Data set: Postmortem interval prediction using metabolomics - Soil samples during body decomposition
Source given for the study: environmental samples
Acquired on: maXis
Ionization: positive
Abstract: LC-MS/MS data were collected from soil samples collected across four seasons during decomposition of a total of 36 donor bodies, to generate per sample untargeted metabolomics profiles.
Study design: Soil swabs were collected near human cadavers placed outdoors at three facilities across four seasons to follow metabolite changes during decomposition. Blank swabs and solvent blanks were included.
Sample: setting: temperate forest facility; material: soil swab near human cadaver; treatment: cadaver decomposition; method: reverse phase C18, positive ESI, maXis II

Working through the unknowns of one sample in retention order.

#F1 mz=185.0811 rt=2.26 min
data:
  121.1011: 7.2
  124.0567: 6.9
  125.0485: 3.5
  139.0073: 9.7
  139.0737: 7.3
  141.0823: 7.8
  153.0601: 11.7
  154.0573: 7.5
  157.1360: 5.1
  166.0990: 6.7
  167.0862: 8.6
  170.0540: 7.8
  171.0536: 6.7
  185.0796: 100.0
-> Ion formula C9H13O4+; adduct and structure open. This scan alone may not settle the call.

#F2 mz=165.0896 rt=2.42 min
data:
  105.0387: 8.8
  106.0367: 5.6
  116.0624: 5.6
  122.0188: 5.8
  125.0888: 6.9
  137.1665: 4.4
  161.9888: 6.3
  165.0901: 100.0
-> Tentative composition C8H14NaO2+. Another ion of the same compound would help confirm this.

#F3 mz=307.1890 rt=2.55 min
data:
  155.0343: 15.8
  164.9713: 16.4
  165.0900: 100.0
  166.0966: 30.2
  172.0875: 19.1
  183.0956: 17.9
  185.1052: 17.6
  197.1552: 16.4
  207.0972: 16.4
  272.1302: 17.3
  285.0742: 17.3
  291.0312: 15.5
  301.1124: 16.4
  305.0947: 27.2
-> Tentative composition C16H28NaO4+. Another ion of the same compound would help confirm this.

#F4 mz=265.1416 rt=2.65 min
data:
  137.1007: 1.7
  163.0505: 1.8
  167.0505: 1.5  # C12H7O+ (C3H14O3 lost)
  173.0967: 1.3  # C12H13O+ (C3H8O3 lost)
  191.0336: 1.6
  193.9473: 1.4
  205.0861: 1.9  # C12H13O3+ (C3H8O lost)
  207.1005: 20.8  # C12H15O3+ (C3H6O lost)
  208.1102: 2.1
  236.1013: 1.8
  249.1057: 2.1
  249.1448: 5.1
  250.9351: 1.4
  265.1429: 100.0  # C15H21O4+ precursor
-> Tentative composition C15H21O4+. This scan alone may not settle the call. (p = 0.80)

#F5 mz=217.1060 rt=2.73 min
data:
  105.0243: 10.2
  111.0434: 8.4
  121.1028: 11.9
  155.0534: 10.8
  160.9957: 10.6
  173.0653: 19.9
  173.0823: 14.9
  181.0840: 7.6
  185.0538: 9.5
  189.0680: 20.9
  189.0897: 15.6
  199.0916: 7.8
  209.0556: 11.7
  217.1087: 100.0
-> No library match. Formula: undetermined. Mass differences fit 2 H2O to 181.0840.

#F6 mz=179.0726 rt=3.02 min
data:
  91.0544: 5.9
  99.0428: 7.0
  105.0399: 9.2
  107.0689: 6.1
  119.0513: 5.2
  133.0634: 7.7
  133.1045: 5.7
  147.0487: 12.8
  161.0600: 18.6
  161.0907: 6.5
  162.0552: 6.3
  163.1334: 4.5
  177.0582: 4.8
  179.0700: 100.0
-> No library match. Formula: undetermined. Mass differences fit C2H4O2 to 119.0513. Fragments with one fitting formula: 107.0689 C4H11O3+.

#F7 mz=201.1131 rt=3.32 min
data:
  81.0717: 2.4
  95.0838: 6.8  # C7H11+
  96.0869: 3.8
  99.0183: 2.6
  113.0723: 4.8
  113.0965: 25.2  # C7H13O+ (C3H4O3 lost)
  123.0795: 18.9  # C8H11O+ (C2H6O3 lost)
  129.0037: 2.8
  137.1059: 3.2
  141.0926: 100.0  # C8H13O2+ (C2H4O2 lost)
  142.0887: 10.7
  159.1081: 6.6
  183.1424: 9.2
  185.1169: 3.4
-> Tentative composition C10H17O4+. (p = 0.63)

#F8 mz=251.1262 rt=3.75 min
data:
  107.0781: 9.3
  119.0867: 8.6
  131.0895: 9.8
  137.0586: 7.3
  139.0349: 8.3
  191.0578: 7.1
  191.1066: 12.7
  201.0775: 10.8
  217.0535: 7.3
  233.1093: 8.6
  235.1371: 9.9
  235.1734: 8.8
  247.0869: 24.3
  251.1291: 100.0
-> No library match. Formula: undetermined. Mass differences fit C2H4O2 to 191.1066, C5H8O4 to 119.0867.

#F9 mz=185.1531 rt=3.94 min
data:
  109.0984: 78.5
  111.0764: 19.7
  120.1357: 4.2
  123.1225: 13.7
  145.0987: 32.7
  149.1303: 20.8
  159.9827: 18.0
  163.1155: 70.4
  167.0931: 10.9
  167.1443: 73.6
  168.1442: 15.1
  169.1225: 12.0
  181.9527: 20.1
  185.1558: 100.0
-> Ion C11H21O2+, likely [M+H]+ of C11H20O2; structure open.

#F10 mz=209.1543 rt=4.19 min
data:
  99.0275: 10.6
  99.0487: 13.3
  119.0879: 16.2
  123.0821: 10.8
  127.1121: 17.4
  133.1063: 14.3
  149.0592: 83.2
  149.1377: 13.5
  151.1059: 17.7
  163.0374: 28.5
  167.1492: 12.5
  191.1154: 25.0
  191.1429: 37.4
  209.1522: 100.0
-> Tentative composition C13H21O2+. This scan alone may not settle the call. Much of the strong signal is not assigned to this ion.

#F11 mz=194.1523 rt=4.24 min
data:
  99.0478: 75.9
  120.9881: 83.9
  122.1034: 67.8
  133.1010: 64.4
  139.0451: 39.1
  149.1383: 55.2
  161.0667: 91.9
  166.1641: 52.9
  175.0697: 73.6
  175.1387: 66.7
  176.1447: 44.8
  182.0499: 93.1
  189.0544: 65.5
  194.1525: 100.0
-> Tentative composition C10H21NNaO+. Another ion of the same compound would help confirm this.

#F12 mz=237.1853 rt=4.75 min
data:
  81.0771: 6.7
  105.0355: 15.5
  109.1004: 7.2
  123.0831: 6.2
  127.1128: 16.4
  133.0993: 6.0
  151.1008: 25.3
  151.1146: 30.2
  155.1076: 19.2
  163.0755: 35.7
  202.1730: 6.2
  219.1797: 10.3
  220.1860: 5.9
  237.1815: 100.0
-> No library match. Formula: undetermined.

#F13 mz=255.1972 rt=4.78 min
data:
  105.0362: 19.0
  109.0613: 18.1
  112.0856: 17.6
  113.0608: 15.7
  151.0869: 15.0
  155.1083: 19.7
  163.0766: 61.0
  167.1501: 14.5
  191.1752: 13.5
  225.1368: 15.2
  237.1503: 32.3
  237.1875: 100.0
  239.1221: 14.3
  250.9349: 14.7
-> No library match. Formula: undetermined. Mass differences fit H2O to 237.1875. Fragments with one fitting formula: 155.1083 C9H15O2+.

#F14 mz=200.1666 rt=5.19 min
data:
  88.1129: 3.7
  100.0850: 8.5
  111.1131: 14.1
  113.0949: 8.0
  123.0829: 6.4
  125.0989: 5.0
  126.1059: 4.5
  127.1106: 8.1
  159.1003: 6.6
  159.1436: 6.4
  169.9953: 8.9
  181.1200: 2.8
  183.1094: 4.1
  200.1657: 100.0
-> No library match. Formula: undetermined. Fragments with one fitting formula: 88.1129 C5H14N+.

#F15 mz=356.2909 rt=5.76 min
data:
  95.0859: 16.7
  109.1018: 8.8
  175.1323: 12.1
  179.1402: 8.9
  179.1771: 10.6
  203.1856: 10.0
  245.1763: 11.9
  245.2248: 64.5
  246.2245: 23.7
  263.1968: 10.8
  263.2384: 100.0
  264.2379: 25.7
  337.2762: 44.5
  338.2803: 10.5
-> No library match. Tentative formulas, best first: C19H38N3O3+ (score 0.59, explains 79%); C24H38NO+ (score 0.39, explains 60%). Top candidate: [M+H]+ of C19H37N3O3. If C19H38N3O3+: main product ions: 263.2384 C18H31O+, 246.2245 C17H28N+, 179.1402 C7H19N2O3+, 175.1323 C9H19O3+, 109.1018 C8H13+, 95.0859 C7H11+.

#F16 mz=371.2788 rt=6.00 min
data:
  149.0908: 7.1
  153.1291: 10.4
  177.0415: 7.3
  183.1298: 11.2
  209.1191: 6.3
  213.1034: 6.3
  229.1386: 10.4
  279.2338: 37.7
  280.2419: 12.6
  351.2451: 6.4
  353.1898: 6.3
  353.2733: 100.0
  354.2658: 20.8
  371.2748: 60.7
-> Tentative composition C21H39O5+. This scan alone may not settle the call.

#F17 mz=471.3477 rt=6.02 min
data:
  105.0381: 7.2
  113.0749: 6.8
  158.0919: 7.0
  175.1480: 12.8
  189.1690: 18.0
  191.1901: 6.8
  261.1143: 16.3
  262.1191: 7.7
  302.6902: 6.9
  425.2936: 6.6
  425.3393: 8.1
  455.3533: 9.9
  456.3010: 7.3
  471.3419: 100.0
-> Tentative composition C30H47O4+.

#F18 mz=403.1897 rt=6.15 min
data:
  105.0352: 12.7  # C7H5O+
  163.0220: 3.5
  163.0757: 100.0  # C10H11O2+
  164.0763: 13.5
  213.1207: 2.4
  251.0813: 2.4
  343.1321: 3.4
  343.1579: 4.2  # C20H23O5+ (CH4N2O lost)
-> Tentative composition C21H27N2O6+. This scan alone may not settle the call. (p = 0.68)

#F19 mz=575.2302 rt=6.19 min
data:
  133.0869: 8.5
  167.1137: 3.4
  261.1120: 9.9
  279.8107: 3.6
  337.1035: 14.3
  338.1055: 6.6
  365.0232: 3.9
  365.1415: 100.0  # C22H21O5+
  366.1237: 13.9
  366.1451: 11.6
  367.1504: 4.7
  573.1393: 5.5
  573.1807: 9.3
  573.3892: 4.5
-> Tentative composition C31H36NaO9+. This scan alone may not settle the call. (p = 0.72)

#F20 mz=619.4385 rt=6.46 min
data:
  133.0877: 0.9  # C6H13O3+
  175.1447: 0.9
  319.1626: 0.9
  319.2272: 15.7
  320.2289: 6.1
  321.2282: 2.5  # C16H33O6+
  325.1756: 1.2
  337.0964: 1.8
  347.2098: 0.9
  555.3937: 0.9
  616.4985: 0.9
  617.1909: 1.3
  617.4226: 9.8
  619.4354: 100.0  # C31H64NaO10+ precursor
-> Tentative composition C31H64NaO10+. Another ion of the same compound would help confirm this. (p = 0.62)

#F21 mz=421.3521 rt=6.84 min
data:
  89.0610: 19.8
  133.0874: 21.3
  177.1126: 19.8
  180.9890: 21.2
  183.2090: 10.8  # C13H27+
  195.1232: 4.9  # C8H19O5+
  227.2395: 6.0  # C15H31O+
  237.0476: 8.3
  239.0876: 6.5
  239.1480: 100.0  # C10H23O6+
  240.1490: 11.7
  293.1205: 4.6
  367.1926: 12.0
  421.3512: 87.3  # C23H49O6+ precursor
-> Tentative composition C23H49O6+. (p = 0.58).
Chance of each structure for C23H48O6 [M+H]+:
- 2-[2-[2-[2-(2-tridecoxyethoxy)ethoxy]ethoxy]ethoxy]ethanol, CCCCCCCCCCCCCOCCOCCOCCOCCOCCO, p=0.10
- CCCCCCCC(CCCCC)OCCOCCOCCOCCOCCO, p=0.03
- CC(C)CCCCCCCCCCOCCOCCOCCOCCOCCO, p=0.03
- other, p=0.84

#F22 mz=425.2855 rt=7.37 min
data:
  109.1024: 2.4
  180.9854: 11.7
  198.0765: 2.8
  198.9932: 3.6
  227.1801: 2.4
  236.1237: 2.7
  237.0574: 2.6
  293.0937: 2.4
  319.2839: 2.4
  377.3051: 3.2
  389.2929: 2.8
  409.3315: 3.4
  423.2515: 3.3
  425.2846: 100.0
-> Tentative composition C22H42NaO6+. Another ion of the same compound would help confirm this.

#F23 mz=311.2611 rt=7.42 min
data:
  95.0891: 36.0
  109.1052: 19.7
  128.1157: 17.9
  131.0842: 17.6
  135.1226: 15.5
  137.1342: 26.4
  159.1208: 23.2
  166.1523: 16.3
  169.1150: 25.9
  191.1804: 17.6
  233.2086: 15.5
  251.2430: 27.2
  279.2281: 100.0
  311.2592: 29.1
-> Tentative composition C19H35O3+. This scan alone may not settle the call. Much of the strong signal is not assigned to this ion.

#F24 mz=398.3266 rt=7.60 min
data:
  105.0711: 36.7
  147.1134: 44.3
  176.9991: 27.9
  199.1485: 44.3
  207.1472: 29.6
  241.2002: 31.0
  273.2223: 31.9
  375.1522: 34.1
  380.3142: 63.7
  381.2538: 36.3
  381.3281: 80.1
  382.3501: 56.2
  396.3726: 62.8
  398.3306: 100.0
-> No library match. Formula: undetermined. Mass differences fit H2O to 380.3142.

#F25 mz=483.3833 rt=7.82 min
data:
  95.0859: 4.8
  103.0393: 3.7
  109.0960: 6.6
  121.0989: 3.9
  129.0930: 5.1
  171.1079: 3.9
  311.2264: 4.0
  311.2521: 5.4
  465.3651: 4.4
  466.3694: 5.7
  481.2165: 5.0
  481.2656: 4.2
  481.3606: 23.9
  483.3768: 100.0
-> Tentative composition C30H52NaO3+. Another ion of the same compound would help confirm this.

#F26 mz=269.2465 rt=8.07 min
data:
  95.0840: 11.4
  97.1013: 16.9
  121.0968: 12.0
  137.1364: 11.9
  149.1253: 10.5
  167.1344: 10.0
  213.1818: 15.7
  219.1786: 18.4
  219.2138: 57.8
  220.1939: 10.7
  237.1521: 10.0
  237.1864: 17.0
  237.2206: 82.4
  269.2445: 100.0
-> Ion C17H33O2+, likely [M+H]+ of C17H32O2; structure open.

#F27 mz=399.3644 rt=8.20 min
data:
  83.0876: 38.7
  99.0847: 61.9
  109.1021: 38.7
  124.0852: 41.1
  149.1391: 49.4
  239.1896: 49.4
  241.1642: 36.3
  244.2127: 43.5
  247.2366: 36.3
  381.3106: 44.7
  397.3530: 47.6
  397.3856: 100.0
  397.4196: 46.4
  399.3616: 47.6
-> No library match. Formula: undetermined. Fragments with one fitting formula: 149.1391 C5H17N4O+, 109.1021 C8H13+.

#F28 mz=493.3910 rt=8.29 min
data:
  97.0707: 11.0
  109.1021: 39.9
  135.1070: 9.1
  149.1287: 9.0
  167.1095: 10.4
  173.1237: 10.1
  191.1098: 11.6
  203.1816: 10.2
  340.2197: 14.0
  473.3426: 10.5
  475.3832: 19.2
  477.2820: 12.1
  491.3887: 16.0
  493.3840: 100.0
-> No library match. Formula: undetermined. Mass differences fit H2O to 475.3832. Fragments with one fitting formula: 109.1021 C8H13+.

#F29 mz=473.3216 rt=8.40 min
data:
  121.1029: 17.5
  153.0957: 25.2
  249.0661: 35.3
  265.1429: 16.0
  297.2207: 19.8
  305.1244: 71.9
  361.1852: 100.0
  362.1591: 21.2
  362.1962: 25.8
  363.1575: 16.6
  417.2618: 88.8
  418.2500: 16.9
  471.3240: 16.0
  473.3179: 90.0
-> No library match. Formula: undetermined. Mass differences fit C4H8 to 417.2618. Fragments with one fitting formula: 121.1029 C9H13+.

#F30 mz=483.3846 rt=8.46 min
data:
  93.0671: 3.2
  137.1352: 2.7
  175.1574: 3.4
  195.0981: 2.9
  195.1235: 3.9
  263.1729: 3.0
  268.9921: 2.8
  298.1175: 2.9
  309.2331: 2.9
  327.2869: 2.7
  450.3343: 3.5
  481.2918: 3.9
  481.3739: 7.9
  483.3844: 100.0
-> Tentative composition C30H52NaO3+. Another ion of the same compound would help confirm this.
